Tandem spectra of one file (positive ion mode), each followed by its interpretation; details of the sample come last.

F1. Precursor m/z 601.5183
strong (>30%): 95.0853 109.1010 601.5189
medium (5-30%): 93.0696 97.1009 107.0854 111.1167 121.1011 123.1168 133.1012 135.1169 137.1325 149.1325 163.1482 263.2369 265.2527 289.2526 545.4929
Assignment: Ion formula probably C39H69O4+. Estimated probability 0.85. tR 70.7 min.
Assigned peaks: m/z 601.5189 C39H69O4+ precursor; m/z 545.4929 C36H65O3+ loss of C3H4O; m/z 289.2526 C20H33O+; m/z 265.2527 C18H33O+; m/z 263.2369 C18H31O+; m/z 163.1482 C12H19+; m/z 149.1325 C11H17+; m/z 137.1325 C10H17+; m/z 135.1169 C10H15+; m/z 133.1012 C10H13+; m/z 123.1168 C9H15+; m/z 121.1011 C9H13+; m/z 111.1167 C8H15+; m/z 109.1010 C8H13+; m/z 107.0854 C8H11+; m/z 97.1009 C7H13+; m/z 95.0853 C7H11+; m/z 93.0696 C7H9+

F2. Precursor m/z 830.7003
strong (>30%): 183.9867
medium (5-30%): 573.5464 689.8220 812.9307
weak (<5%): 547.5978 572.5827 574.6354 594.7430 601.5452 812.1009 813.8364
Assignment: Ion formula probably C48H97NO7P+. A better scan would help confirm this. tR 70.8 min.

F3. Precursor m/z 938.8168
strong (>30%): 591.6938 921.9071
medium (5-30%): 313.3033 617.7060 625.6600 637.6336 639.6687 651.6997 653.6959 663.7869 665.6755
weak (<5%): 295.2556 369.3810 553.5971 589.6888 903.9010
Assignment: Ion formula probably C60H108NO6+. tR 70.8 min.

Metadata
Source: Homo sapiens
Mass spectrometer: LTQ Orbitrap Velos
Time: 12 hours
Method: lipidomics, positive mode
Treatment: MERS-CoV expressing RFP infection
Material: Calu-3 2B4 cells
Dataset: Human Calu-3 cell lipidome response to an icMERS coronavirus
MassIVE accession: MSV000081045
